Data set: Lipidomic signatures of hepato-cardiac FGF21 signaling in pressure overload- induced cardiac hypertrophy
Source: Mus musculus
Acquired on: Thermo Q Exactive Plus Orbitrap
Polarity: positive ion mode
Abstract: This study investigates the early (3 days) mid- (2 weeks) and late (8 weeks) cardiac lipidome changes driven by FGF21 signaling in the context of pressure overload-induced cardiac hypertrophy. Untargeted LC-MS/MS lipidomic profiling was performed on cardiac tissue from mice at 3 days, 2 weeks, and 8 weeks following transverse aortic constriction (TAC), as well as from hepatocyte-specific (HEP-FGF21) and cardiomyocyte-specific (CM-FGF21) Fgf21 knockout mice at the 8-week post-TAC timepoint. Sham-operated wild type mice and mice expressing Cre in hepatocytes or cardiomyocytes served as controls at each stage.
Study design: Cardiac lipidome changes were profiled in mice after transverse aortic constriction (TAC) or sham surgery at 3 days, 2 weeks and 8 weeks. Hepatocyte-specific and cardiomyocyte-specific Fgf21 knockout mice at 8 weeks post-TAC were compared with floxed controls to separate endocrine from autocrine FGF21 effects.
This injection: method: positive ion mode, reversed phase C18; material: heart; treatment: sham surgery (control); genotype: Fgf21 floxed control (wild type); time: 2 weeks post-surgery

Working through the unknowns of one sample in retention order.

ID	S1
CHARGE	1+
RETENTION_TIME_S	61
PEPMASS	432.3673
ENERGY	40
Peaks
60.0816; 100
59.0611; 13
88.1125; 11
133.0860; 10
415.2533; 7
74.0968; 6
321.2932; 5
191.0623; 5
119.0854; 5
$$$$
Ranked ion formulas (unconfirmed): C24H50NO5+, score 0.75. If C24H50NO5+: fragment formulas: 119.0854 C9H11+, 88.1125 C5H14N+, 74.0968 C4H12N+, 60.0816 C3H10N+.

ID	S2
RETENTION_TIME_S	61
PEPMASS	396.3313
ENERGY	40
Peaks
85.0289; 100 [C4H5O2+]
89.0602; 18 [C4H9O2+]
239.1478; 16
60.0817; 13
133.0858; 10 [C6H13O3+]
379.3073; 6 [C20H43O6+ loss of NH3]
81.0706; 6 [C6H9+]
57.0708; 6 [C4H9+]
55.0551; 5 [C4H7+]
69.0706; 4 [C5H9+]
85.1018; 4 [C6H13+]
95.0862; 4 [C7H11+]
67.0551; 3
144.1016; 3
$$$$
[M+NH4]+ of C20H42O6; a weak lead is 2-[2-[2-[2-(2-decoxyethoxy)ethoxy]ethoxy]ethoxy]ethanol, CCCCCCCCCCOCCOCCOCCOCCOCCO or something close to it. Likely class: Organooxygen compounds. A better scan would help confirm this. The spectrum may be mixed.
Structure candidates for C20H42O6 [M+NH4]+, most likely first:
  2-[2-[2-[2-(2-decoxyethoxy)ethoxy]ethoxy]ethoxy]ethanol, CCCCCCCCCCOCCOCCOCCOCCOCCO 0.37
  CCCCCCC(C)CCOCCOCCOCCOCCOCCO 0.05
  other 0.58

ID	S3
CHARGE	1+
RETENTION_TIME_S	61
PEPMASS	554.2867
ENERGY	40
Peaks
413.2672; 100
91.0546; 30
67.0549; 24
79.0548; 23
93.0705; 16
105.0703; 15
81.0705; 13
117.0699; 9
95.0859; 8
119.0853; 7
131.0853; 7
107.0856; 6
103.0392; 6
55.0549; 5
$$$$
Ranked ion formulas (unconfirmed): C28H45NO8P+, score 0.50. If right, neutral C28H44NO8P, [M+H]+. If C28H45NO8P+: assigned ions: 131.0853 C10H11+, 119.0853 C9H11+, 117.0699 C9H9+, 107.0856 C8H11+, 105.0703 C8H9+, 103.0392 C4H7O3+, 95.0859 C7H11+, 93.0705 C7H9+, 91.0546 C7H7+, 81.0705 C6H9+, 79.0548 C6H7+, 67.0549 C5H7+, 55.0549 C4H7+. Losses from the precursor: C2H8NO4P to 413.2672.

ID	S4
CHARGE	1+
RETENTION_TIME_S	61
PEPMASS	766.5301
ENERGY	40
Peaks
89.0602; 100 [C4H9O2+]
133.0858; 67 [C6H13O3+]
87.0445; 32 [C4H7O2+]
291.2303; 31
177.1120; 30 [C8H17O4+]
71.0861; 30 [C5H11+]
121.0649; 20 [C8H9O+]
57.0707; 20 [C4H9+]
131.0703; 19 [C6H11O3+]
85.1016; 17 [C6H13+]
247.2060; 17 [C17H27O+]
91.0546; 13 [C7H7+]
165.0900; 12
147.0802; 11 [C10H11O+]
$$$$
[M+NH4]+ of C39H72O13; a weak lead is CCCCCCCCCc1ccc(OCCOCCOCCOCCOCCOCCOCCOCCOCCOCCOCCOCCO)cc1 or something close to it.
Structure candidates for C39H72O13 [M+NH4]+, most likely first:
  CCCCCCCCCc1ccc(OCCOCCOCCOCCOCCOCCOCCOCCOCCOCCOCCOCCO)cc1 0.33
  CCCCCCC(C)(C)c1ccc(OCCOCCOCCOCCOCCOCCOCCOCCOCCOCCOCCOCCO)cc1 0.04
  other 0.63

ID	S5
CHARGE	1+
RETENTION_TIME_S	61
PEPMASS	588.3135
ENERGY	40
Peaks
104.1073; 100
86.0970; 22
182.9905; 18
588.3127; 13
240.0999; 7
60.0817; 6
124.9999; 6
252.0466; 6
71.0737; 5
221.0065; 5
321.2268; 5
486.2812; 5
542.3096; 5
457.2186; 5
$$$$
Ranked ion formulas (unconfirmed): C30H47NNaO9+, score 0.19. Small ions: 104.1073 C5H14NO+, 86.0970 C5H12N+, 60.0817 C3H10N+. Often a marker: 104.1073 (choline), 86.0970 (leucine or isoleucine immonium); isomers are possible.

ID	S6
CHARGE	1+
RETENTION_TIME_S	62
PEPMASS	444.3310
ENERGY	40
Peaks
85.0289; 100 [C4H5O2+]
86.0323; 34
60.0816; 16 [C3H10N+]
87.0331; 12
57.0708; 9 [C4H9+]
315.1801; 9 [C16H27O6+ loss of C8H19N]
88.1126; 7 [C5H14N+]
81.0705; 7 [C6H9+]
133.0863; 7
102.1279; 6 [C6H16N+]
118.9030; 5
84.0812; 5 [C5H10N+]
$$$$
Tentatively the lipid CAR 17:1;O2 (C24H45NO6, [M+H]+). The spectrum may be mixed.

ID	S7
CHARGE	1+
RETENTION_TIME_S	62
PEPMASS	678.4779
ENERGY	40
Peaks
89.0602; 100 [C4H9O2+]
133.0858; 77 [C6H13O3+]
291.2311; 43 [C19H31O2+]
71.0862; 34 [C5H11+]
121.0648; 24 [C8H9O+]
87.0445; 23 [C4H7O2+]
177.1118; 22 [C8H17O4+]
85.1017; 22 [C6H13+]
247.2050; 19 [C17H27O+]
57.0707; 18 [C4H9+]
91.0548; 14 [C7H7+]
335.2570; 13 [C21H35O3+]
147.0802; 13 [C10H11O+]
165.0908; 10 [C10H13O2+]
$$$$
[M+NH4]+ of C35H64O11; a weak lead is CCCCCCCCCc1ccc(OCCOCCOCCOCCOCCOCCOCCOCCOCCOCCO)cc1 or something close to it.
Structure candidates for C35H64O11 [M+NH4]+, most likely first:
  CCCCCCCCCc1ccc(OCCOCCOCCOCCOCCOCCOCCOCCOCCOCCO)cc1 0.18
  CCCCCCC(C)(C)c1ccc(OCCOCCOCCOCCOCCOCCOCCOCCOCCOCCO)cc1 0.14
  CC(C)CC(C)CC(C)c1ccc(OCCOCCOCCOCCOCCOCCOCCOCCOCCOCCO)cc1 0.06
  other 0.62

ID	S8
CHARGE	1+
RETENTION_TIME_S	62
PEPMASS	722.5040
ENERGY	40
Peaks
89.0602; 100 [C4H9O2+]
133.0857; 72 [C6H13O3+]
291.2303; 40
71.0861; 29 [C5H11+]
177.1118; 25 [C8H17O4+]
87.0445; 25 [C4H7O2+]
247.2056; 24 [C17H27O+]
57.0707; 21 [C4H9+]
121.0646; 18 [C8H9O+]
85.1015; 16 [C6H13+]
91.0546; 12 [C7H7+]
131.0700; 11 [C6H11O3+]
147.0803; 10 [C10H11O+]
335.2577; 9 [C21H35O3+]
$$$$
[M+NH4]+ of C37H68O12; a weak lead is CCCCCCCCCc1ccc(OCCOCCOCCOCCOCCOCCOCCOCCOCCOCCOCCO)cc1 or something close to it. Likely class: Phenol ethers.
Structure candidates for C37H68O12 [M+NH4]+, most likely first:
  CCCCCCCCCc1ccc(OCCOCCOCCOCCOCCOCCOCCOCCOCCOCCOCCO)cc1 0.37
  CCCCCCC(C)(C)c1ccc(OCCOCCOCCOCCOCCOCCOCCOCCOCCOCCOCCO)cc1 0.11
  CCC(C)CCC(CC)c1ccc(OCCOCCOCCOCCOCCOCCOCCOCCOCCOCCOCCO)cc1 0.06
  other 0.46

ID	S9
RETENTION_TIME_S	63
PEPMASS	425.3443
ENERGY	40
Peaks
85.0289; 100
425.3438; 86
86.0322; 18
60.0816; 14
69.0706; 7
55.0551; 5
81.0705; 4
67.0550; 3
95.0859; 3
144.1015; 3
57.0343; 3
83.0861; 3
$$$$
Small ions: 85.0289 C4H5O2+, 69.0706 C5H9+, 60.0816 C3H10N+, 55.0551 C4H7+. Often a marker: 85.0289 (the acylcarnitine marker); isomers are possible. The spectrum may be mixed.

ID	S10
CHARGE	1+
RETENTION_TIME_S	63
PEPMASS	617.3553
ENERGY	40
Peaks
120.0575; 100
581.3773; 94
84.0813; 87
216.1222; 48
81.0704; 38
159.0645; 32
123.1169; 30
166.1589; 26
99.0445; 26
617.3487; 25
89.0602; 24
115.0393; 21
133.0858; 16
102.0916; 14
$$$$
Small ions: 166.1589 C11H20N+, 123.1169 C9H15+, 115.0393 C5H7O3+, 89.0602 C4H9O2+, 84.0813 C5H10N+, 81.0704 C6H9+. Often a marker: 89.0602 (polyethylene glycol unit), 84.0813 (lysine or pipecolate immonium); isomers are possible.

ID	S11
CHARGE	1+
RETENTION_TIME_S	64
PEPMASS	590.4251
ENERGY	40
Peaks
89.0601; 100
133.0857; 65
291.2308; 40
71.0862; 36 [C5H11+]
121.0647; 35 [C8H9O+]
573.3982; 26 [C31H57O9+ loss of NH3]
57.0707; 22 [C4H9+]
177.1118; 21
247.2050; 20 [C17H27O+]
85.1017; 18 [C6H13+]
447.2570; 15
87.0445; 15 [C4H7O2+]
165.0907; 13 [C10H13O2+]
91.0546; 13 [C7H7+]
$$$$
[M+NH4]+ of C31H56O9; a weak lead is CCCCCCCCCc1ccc(OCCOCCOCCOCCOCCOCCOCCOCCO)cc1 or something close to it. Likely class: Phenol ethers.
Structure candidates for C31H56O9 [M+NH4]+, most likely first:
  CCCCCCCCCc1ccc(OCCOCCOCCOCCOCCOCCOCCOCCO)cc1 0.30
  CCCCCCC(C)(C)c1ccc(OCCOCCOCCOCCOCCOCCOCCOCCO)cc1 0.20
  other 0.50

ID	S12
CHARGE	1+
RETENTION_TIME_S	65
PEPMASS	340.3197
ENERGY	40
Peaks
281.2469; 100 [C18H33O2+ loss of C3H9N]
340.3201; 95 [C21H42NO2+ (precursor)]
99.0444; 17 [C5H7O2+]
55.0550; 14 [C4H7+]
81.0704; 13 [C6H9+]
69.0706; 13 [C5H9+]
73.0292; 12 [C3H5O2+]
95.0860; 11 [C7H11+]
83.0861; 11 [C6H11+]
67.0549; 10 [C5H7+]
199.1692; 9 [C12H23O2+ loss of C9H19N]
93.0701; 7 [C7H9+]
121.1012; 7 [C9H13+]
79.0547; 6 [C6H7+]
$$$$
Probably FA 16:1 ester of choline, C21H42NO2, as [M]+.

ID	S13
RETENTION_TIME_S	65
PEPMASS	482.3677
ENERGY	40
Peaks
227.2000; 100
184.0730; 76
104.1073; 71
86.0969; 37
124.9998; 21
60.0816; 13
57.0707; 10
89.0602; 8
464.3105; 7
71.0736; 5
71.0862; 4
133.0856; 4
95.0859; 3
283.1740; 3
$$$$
Small ions: 104.1073 C5H14NO+, 89.0602 C4H9O2+, 86.0969 C5H12N+, 60.0816 C3H10N+, 57.0707 C4H9+. Often a marker: 104.1073 (choline); isomers are possible. The spectrum may be mixed.

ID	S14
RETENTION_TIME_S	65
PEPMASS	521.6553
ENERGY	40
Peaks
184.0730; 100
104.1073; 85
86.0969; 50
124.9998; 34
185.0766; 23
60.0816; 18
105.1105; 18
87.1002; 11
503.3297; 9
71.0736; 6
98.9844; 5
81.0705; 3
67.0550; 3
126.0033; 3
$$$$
Small ions: 104.1073 C5H14NO+, 86.0969 C5H12N+, 60.0816 C3H10N+. Often a marker: 104.1073 (choline); isomers are possible. The spectrum may be mixed.

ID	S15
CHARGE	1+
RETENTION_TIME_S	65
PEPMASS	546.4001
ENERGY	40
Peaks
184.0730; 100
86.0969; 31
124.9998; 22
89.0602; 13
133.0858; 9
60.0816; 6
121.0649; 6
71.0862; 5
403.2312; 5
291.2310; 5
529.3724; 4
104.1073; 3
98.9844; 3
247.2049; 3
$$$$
Small ions: 89.0602 C4H9O2+, 86.0969 C5H12N+, 71.0862 C5H11+, 60.0816 C3H10N+. The spectrum may be mixed.

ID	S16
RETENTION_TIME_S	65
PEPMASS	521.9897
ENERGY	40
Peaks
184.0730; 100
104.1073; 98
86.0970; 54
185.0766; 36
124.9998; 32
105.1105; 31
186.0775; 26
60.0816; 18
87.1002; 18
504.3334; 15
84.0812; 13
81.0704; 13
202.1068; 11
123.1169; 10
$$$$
Small ions: 123.1169 C9H15+, 104.1073 C5H14NO+, 86.0970 C5H12N+, 84.0812 C5H10N+, 81.0704 C6H9+, 60.0816 C3H10N+. Often a marker: 104.1073 (choline); isomers are possible. The spectrum may be mixed.

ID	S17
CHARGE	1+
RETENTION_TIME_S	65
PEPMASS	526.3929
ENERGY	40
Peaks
227.2003; 100 [C14H27O2+]
385.2735; 57
89.0603; 50 [C4H9O2+]
327.2000; 31
84.0812; 21
81.0704; 20 [C6H9+]
67.0549; 18 [C5H7+]
102.0919; 17
95.0859; 16 [C7H11+]
91.0547; 16 [C7H7+]
57.0704; 15 [C4H9+]
79.0546; 13 [C6H7+]
58.0658; 13
386.0955; 11
$$$$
Composition C26H56NO9+; not identified further. Likely class: Fatty Acyls. A better scan would help confirm this. The spectrum may be mixed.

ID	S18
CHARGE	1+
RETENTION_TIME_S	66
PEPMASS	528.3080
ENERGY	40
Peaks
387.2881; 100 [C25H39O3+ loss of C4H8KNO2]
314.2318; 76 [C17H32NO4+]
88.1127; 52 [C5H14N+]
89.0605; 50
145.0495; 47 [C6H9O4+]
216.1234; 46 [C10H18NO4+]
81.0705; 44 [C6H9+]
123.1166; 36 [C9H15+]
133.0862; 35
67.0550; 31 [C5H7+]
79.0549; 30 [C6H7+]
99.0446; 26 [C5H7O2+]
57.0707; 25 [C4H9+]
91.0549; 24 [C7H7+]
$$$$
Tentatively the lipid CAR 22:5;O (C29H47NO5, [M+K]+). Another ion of the same compound would help confirm this.

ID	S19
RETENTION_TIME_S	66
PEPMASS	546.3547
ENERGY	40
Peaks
184.0730; 100 [C5H15NO4P+]
86.0969; 28 [C5H12N+]
124.9998; 20 [C2H6O4P+]
89.0602; 20
133.0857; 14
121.0648; 8 [C8H9O+]
71.0862; 8 [C5H11+]
529.3719; 8
291.2313; 8 [C19H31O2+]
403.2313; 8
60.0816; 6 [C3H10N+]
57.0708; 5 [C4H9+]
247.2049; 5 [C17H27O+]
177.1119; 5
$$$$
C28H53NO7P+; most likely C28H52NO7P as [M+H]+. No structure assigned. The spectrum may be mixed.

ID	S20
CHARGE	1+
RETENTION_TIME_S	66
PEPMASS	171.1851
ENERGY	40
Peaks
100.1124; 100 [C6H14N+ loss of C4H9N]
72.0814; 9 [C4H10N+ loss of C6H13N]
72.0451; 7
89.0714; 5
128.1434; 5 [C8H18N+ loss of C2H5N]
55.0551; 4 [C4H7+ loss of C6H16N2]
171.1856; 4 [C10H23N2+ (precursor)]
$$$$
C10H23N2+; most likely C10H22N2 as [M+H]+. No structure assigned.

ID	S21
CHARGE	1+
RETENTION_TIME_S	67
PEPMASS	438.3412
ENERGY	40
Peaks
227.2000; 100 [C14H27O2+]
57.0706; 7 [C4H9+]
89.0601; 5 [C4H9O2+]
239.1482; 4 [C10H23O6+ loss of C12H25NO]
71.0861; 3
133.0859; 3
95.0863; 2
$$$$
Likely CCCCCCCCCCCC(=O)OCCOCCOCCOCCOCCO or a close isomer (C22H44O7, [M+NH4]+). Likely class: Fatty Acyls.
Structure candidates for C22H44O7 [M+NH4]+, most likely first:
  CCCCCCCCCCCC(=O)OCCOCCOCCOCCOCCO 0.78
  other 0.22

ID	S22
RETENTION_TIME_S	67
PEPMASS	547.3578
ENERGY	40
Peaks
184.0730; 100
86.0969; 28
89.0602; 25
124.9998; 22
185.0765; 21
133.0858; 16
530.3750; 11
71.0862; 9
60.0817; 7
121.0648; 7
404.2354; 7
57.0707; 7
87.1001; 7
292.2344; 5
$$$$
Tentatively the lipid PC 20:1 (C28H54NO8P, [M+H-H2O]+). The selected precursor is its M+1 isotope peak. The spectrum may be mixed.

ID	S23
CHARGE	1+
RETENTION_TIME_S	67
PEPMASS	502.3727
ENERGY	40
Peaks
89.0601; 100
359.2055; 88 [C18H31O7+ loss of C9H21N]
121.0648; 64 [C8H9O+]
133.0858; 62
485.3457; 50 [C27H49O7+ loss of NH3]
71.0862; 43 [C5H11+]
291.2310; 41
165.0906; 33 [C10H13O2+]
57.0707; 24 [C4H9+]
85.1017; 21 [C6H13+]
177.1119; 17
247.2048; 17
93.0703; 16 [C7H9+]
209.1169; 14 [C12H17O3+]
$$$$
[M+NH4]+ of C27H48O7; a weak lead is CCCCCCCCCc1ccc(OCCOCCOCCOCCOCCOCCO)cc1 or something close to it. Likely class: Benzene and substituted derivatives.
Structure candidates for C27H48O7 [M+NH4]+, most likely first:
  CCCCCCC(C)(C)c1ccc(OCCOCCOCCOCCOCCOCCO)cc1 0.21
  CCCCCCCCCc1ccc(OCCOCCOCCOCCOCCOCCO)cc1 0.14
  other 0.65

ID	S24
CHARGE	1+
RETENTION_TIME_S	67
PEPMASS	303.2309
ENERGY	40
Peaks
303.2308; 100 [C20H31O2+ (precursor)]
285.2199; 24
107.0859; 18 [C8H11+ loss of C12H20O2]
215.1797; 8 [C16H23+ loss of C4H8O2]
95.0859; 8 [C7H11+]
105.0703; 6 [C8H9+ loss of C12H22O2]
109.1014; 6 [C8H13+ loss of C12H18O2]
131.0861; 6 [C10H11+ loss of C10H20O2]
173.1328; 5 [C13H17+ loss of C7H14O2]
133.1008; 5 [C10H13+ loss of C10H18O2]
89.0603; 5
119.0855; 4 [C9H11+ loss of C11H20O2]
55.0551; 4 [C4H7+]
81.0708; 4 [C6H9+]
$$$$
Composition C20H31O2+; not identified further.
Structure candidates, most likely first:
  C=C1CC23CCC1CC2C1(C)CCCC(C)(OC=O)C1CC3 as [M+H]+ 0.07
  aphidicolin, CC1(CO)C(O)CCC2(C)C1CCC1CC3CC12CCC3(O)CO as [M+H-2H2O]+ 0.04
  C#CC1(O)CCC2C3CCC4CC(O)CCC4C3CCC21C as [M+H]+ 0.04
  other 0.85

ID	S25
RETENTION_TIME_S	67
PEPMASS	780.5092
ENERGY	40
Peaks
103.0392; 100 [C4H7O3+]
71.0862; 11 [C5H11+]
291.2313; 10 [C19H31O2+]
89.0602; 9 [C4H9O2+]
91.0547; 9 [C7H7+]
780.5062; 8 [C39H74NO14+ (precursor)]
85.1017; 7 [C6H13+]
184.0731; 6
87.0446; 6 [C4H7O2+]
133.0856; 5 [C6H13O3+]
57.0706; 5 [C4H9+]
247.2051; 5 [C17H27O+]
121.0651; 5 [C8H9O+]
147.0656; 4 [C6H11O4+]
$$$$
Tentatively CCCCCCCCCc1ccc(OCCOCCOCCOCCOCCOCCOCCOCCOCCOCCOCCOCC(=O)O)cc1 (C39H70O14, [M+NH4]+).
Structure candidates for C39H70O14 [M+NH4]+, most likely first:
  CCCCCCCCCc1ccc(OCCOCCOCCOCCOCCOCCOCCOCCOCCOCCOCCOCC(=O)O)cc1 0.68
  other 0.32

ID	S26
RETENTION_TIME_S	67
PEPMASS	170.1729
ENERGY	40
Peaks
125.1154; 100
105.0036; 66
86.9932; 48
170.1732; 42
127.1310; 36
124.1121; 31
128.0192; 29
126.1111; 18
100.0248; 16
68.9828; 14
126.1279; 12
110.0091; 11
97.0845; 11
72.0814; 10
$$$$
Composition C10H21N2+; not identified further. The selected precursor is its M+1 isotope peak.

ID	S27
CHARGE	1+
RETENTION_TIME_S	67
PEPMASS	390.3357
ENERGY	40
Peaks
88.1126; 100 [C5H14N+]
355.2843; 22
93.0704; 14 [C7H9+]
91.0550; 11 [C7H7+]
102.1278; 11 [C6H16N+]
95.0861; 10 [C7H11+]
60.0818; 10 [C3H10N+]
353.9753; 8
199.1366; 8
74.0970; 8 [C4H12N+]
119.9513; 8
81.0704; 8 [C6H9+]
67.0386; 8
199.1174; 8
$$$$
Ion formula probably C25H44NO2+.

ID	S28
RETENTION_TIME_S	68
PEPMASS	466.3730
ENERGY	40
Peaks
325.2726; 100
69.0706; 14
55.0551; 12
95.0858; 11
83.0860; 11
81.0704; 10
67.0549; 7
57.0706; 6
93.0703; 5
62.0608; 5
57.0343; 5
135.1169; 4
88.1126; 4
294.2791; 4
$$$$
Composition C24H52NO7+; not identified further. Another ion of the same compound would help confirm this. Some main peaks are unassigned, so the spectrum may be mixed. The spectrum may be mixed.

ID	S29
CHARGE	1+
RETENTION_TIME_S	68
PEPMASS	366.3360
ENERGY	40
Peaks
366.3358; 100 [C23H44NO2+ (precursor)]
307.2622; 60 [C20H35O2+ loss of C3H9N]
67.0550; 39 [C5H7+]
81.0704; 38 [C6H9+]
95.0859; 28 [C7H11+]
69.0706; 18 [C5H9+]
55.0551; 14 [C4H7+]
109.1014; 9 [C8H13+]
79.0548; 7 [C6H7+]
83.0861; 7 [C6H11+]
93.0704; 6 [C7H9+]
60.0816; 3 [C3H10N+]
107.0858; 3 [C8H11+]
123.1167; 3 [C9H15+]
$$$$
Tentatively the lipid FA 18:2 ester of choline (C23H44NO2, [M]+).
